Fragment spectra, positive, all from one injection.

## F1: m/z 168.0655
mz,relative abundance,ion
168.065,18.90,C8H10NO3+ (precursor)
150.055,100.00,C8H8NO2+
134.060,26.73,
128.953,37.99,
124.087,75.24,
122.060,49.85,C7H8NO+
106.065,23.16,C7H8N+
94.065,94.63,C6H8N+
67.054,34.86,C5H7+
62.982,13.11,
-> [M+H]+ of C8H9NO3; a weak lead is Pyridoxal, Cc1ncc(CO)c(C=O)c1O or something close to it. (p = 0.60). Retention time: 7.2 min.
Possible structures for C8H9NO3 [M+H]+ (probability): Pyridoxal, Cc1ncc(CO)c(C=O)c1O: 0.26; not listed: 0.74

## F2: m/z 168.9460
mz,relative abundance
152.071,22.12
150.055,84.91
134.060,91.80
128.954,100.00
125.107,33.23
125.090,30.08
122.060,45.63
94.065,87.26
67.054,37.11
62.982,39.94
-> Unassigned. Retention time: 6.4 min.

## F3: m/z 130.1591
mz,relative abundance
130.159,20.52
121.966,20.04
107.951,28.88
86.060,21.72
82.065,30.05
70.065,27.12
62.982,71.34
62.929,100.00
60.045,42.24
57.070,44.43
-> Tentative composition C8H20N+. Some main peaks are unassigned, so the spectrum may be mixed. Retention time: 7.1 min.

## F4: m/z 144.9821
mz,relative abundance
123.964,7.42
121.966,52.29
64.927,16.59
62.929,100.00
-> Likely inorganic or metal-containing ion. (p = 0.80). Retention time: 6.7 min.

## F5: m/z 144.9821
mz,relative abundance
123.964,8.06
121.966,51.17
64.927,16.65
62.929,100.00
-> Likely inorganic or metal-containing ion. This scan alone may not settle the call. (p = 0.78). Retention time: 6.4 min.

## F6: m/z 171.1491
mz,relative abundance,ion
152.071,11.91,
134.060,57.32,
125.107,100.00,C7H13N2+
93.057,17.60,C6H7N+•
89.071,19.25,C3H9N2O+
87.055,11.55,C3H7N2O+
83.086,26.76,C6H11+
72.044,96.58,C3H6NO+
67.054,12.36,C5H7+
55.055,39.36,C4H7+
-> C9H19N2O+; most likely C9H18N2O as [M+H]+. No structure assigned. (p = 0.77). Retention time: 6.9 min.

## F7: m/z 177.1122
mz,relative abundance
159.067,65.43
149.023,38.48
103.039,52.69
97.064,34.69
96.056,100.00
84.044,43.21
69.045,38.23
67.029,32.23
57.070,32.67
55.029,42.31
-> Tentative composition C8H17O4+. Some main peaks are unassigned, so the spectrum may be mixed. Retention time: 6.8 min.

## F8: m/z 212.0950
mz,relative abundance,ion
212.095,24.05,C7H18NO4S+ (precursor)
168.069,21.17,C5H14NO3S+
128.954,7.08,
123.011,99.46,C3H7O3S+
90.091,48.97,C4H12NO+
88.076,31.62,C4H10NO+
72.081,100.00,C4H10N+
70.065,9.25,C4H8N+
59.049,31.79,C3H7O+
58.065,85.89,C3H8N+
-> Composition C7H18NO4S+; not identified further. Likely class: Organic sulfonic acids and derivatives. (p = 1.00). Retention time: 7.1 min.
Possible structures for C7H17NO4S [M+H]+ (probability): C[N+](C)(CCO)CCCS(=O)(=O)[O-]: 0.30; not listed: 0.70

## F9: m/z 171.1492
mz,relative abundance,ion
134.060,30.52,
126.111,9.71,
125.107,100.00,C7H13N2+
108.081,9.29,C7H10N+
93.057,9.16,
89.071,11.33,C3H9N2O+
84.081,8.25,C5H10N+
83.086,14.36,C6H11+
72.044,56.54,C3H6NO+
55.055,19.07,C4H7+
-> C9H19N2O+; most likely C9H18N2O as [M+H]+. No structure assigned. (p = 0.77). Retention time: 6.5 min.

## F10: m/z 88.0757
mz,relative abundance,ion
88.076,100.00,C4H10NO+ (precursor)
86.096,2.31,
72.081,37.74,
72.044,10.11,C3H6NO+
71.069,1.61,
70.065,33.01,C4H8N+
58.065,10.85,C3H8N+
-> Composition C4H10NO+; not identified further. Possibly formed in the source. (p = 0.96). Retention time: 6.4 min.

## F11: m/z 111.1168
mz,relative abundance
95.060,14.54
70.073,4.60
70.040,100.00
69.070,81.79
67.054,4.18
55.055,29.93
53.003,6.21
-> Composition C8H15+; not identified further. Retention time: 6.5 min.

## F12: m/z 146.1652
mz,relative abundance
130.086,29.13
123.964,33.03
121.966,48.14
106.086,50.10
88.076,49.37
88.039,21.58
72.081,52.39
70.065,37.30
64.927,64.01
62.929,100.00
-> Tentative composition C7H20N3+. This spectrum alone may not be enough to confirm it. Some main peaks are unassigned, so the spectrum may be mixed. Retention time: 7.0 min.

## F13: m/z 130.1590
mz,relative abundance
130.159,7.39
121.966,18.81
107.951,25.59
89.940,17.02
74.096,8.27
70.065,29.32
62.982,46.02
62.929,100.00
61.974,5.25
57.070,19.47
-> Tentative composition C8H20N+. Some main peaks are unassigned, so the spectrum may be mixed. Retention time: 6.6 min.

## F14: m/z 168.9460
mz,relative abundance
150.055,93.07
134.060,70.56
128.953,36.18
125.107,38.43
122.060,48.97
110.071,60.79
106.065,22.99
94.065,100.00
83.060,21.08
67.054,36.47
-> Unassigned. Retention time: 7.1 min.

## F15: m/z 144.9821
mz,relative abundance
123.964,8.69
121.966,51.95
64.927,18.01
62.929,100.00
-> Likely inorganic or metal-containing ion. (p = 0.80). Retention time: 6.5 min.

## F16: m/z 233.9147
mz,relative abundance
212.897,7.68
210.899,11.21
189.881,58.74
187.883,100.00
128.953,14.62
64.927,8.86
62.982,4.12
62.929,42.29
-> Likely inorganic or metal-containing ion. (p = 0.80). Retention time: 6.7 min.

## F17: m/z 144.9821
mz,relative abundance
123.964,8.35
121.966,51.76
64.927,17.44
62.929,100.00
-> Likely inorganic or metal-containing ion. (p = 0.80). Retention time: 6.9 min.

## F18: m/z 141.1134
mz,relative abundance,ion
141.113,34.42,C6H13N4+ (precursor)
113.090,5.01,
112.087,100.00,C5H10N3+
98.071,21.51,C4H8N3+
86.079,4.33,
85.076,89.21,C4H9N2+
81.045,52.00,C4H5N2+
71.060,12.41,C3H7N2+
58.065,31.71,C3H8N+
56.965,12.95,
-> [M+H]+ of C6H12N4, probably Methenamine, C1N2CN3CN1CN(C2)C3. Likely class: Diazinanes. (p = 0.87). Retention time: 7.1 min.
Possible structures for C6H12N4 [M+H]+ (probability): Methenamine, C1N2CN3CN1CN(C2)C3: 0.87; not listed: 0.13

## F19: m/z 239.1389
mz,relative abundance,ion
191.879,100.00,
165.139,52.15,C10H17N2+
148.112,18.71,C10H14N+
125.107,41.77,C7H13N2+
124.112,30.42,C8H14N+
124.076,30.18,C7H10NO+
110.060,40.21,C6H8NO+
97.089,52.88,
88.039,18.18,C3H6NO2+
64.927,36.84,
-> Tentative composition C12H19N2O3+. This spectrum alone may not be enough to confirm it. (p = 0.82). Retention time: 6.6 min.

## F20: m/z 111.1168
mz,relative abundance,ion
95.060,14.25,
70.073,6.44,
70.040,100.00,
69.070,93.36,C5H9+
67.054,4.94,C5H7+
55.055,35.30,C4H7+
53.003,6.52,
-> Composition C8H15+; not identified further. (p = 1.00). Retention time: 6.7 min.

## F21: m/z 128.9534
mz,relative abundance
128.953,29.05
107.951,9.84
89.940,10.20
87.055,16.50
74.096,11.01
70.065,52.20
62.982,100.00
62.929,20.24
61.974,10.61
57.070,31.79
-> Not annotated. Retention time: 6.8 min.

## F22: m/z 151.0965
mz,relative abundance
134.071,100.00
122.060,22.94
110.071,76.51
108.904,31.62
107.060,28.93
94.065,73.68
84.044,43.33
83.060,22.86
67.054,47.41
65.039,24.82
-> Tentative composition C6H15O4+. This spectrum alone may not be enough to confirm it. Some main peaks are unassigned, so the spectrum may be mixed. Retention time: 6.4 min.

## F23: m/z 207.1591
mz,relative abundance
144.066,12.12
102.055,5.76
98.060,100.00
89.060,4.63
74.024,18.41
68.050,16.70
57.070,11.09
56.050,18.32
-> Tentative composition C10H23O4+. Some main peaks are unassigned, so the spectrum may be mixed. Retention time: 7.2 min.

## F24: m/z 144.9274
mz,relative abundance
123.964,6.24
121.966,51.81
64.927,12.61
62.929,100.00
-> Likely inorganic or metal-containing ion. (p = 0.80). Retention time: 6.6 min.

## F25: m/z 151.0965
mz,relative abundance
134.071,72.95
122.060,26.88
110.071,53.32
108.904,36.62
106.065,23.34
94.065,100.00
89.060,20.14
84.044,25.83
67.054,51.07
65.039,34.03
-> Small ions: 134.071 C7H8N3+, 110.071 C5H8N3+, 106.065 C7H8N+, 94.065 C6H8N+, 89.060 C4H9O2+. Often a marker: 110.071 (histidine immonium), 89.060 (polyethylene glycol unit); isomers are possible. Retention time: 6.6 min.

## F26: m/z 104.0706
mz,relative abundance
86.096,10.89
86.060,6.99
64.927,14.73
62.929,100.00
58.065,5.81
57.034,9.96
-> Composition C4H10NO2+; not identified further. Some main peaks are unassigned, so the spectrum may be mixed. Retention time: 6.5 min.

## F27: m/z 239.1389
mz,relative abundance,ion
191.879,43.12,
165.139,32.03,C10H17N2+
148.112,64.06,C10H14N+
125.107,45.19,C7H13N2+
110.071,33.62,
110.060,63.48,C6H8NO+
97.089,33.62,
82.065,33.62,C5H8N+
61.029,50.34,C2H5O2+
56.050,100.00,C3H6N+
-> Tentative composition C12H19N2O3+. This scan alone may not settle the call. (p = 0.74). Retention time: 7.0 min.

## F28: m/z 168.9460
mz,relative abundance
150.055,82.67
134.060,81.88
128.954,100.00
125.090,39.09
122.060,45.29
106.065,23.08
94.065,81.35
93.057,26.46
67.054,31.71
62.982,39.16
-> No annotation. Retention time: 6.6 min.

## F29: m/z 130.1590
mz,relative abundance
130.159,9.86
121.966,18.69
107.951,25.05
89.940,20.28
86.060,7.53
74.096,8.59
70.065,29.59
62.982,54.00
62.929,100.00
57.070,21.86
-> Tentative composition C8H20N+. Some main peaks are unassigned, so the spectrum may be mixed. Retention time: 6.4 min.

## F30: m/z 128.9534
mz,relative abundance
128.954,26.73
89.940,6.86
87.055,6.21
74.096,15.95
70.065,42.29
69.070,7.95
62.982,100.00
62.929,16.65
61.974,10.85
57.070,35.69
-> No annotation. Retention time: 6.6 min.

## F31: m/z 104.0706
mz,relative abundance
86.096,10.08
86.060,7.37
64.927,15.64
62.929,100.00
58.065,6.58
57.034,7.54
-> Composition C4H10NO2+; not identified further. Some main peaks are unassigned, so the spectrum may be mixed. Retention time: 6.7 min.

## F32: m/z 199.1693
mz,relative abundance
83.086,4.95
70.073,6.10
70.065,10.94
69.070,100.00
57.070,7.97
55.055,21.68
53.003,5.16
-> Small ions: 69.070 C5H9+, 57.070 C4H9+, 55.055 C4H7+. Retention time: 6.6 min.

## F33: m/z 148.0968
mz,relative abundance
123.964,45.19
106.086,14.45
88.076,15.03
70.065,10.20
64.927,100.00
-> Composition C6H14NO3+; not identified further. Some main peaks are unassigned, so the spectrum may be mixed. Retention time: 6.6 min.

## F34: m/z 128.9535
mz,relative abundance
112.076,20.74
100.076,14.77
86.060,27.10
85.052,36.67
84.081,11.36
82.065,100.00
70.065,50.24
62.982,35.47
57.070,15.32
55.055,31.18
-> No confident match or formula. Retention time: 7.0 min.

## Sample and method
Sample origin: Escherichia coli
Acquired on: Exactive (Thermo Scientific)
Preparation in this study: Extraction with chloroform:methanol:water (1:3:1) for HILIC (ZIC-pHILIC) or 2:1 chloroform:methanol for lipids (C30 reverse phase); UltiMate 3000 RSLC coupled to Exactive Orbitrap.
Title: MetaboLights MTBLS464 - GNPS Untargeted Metabolomics To Ascertain Antibiotic Modes of Action
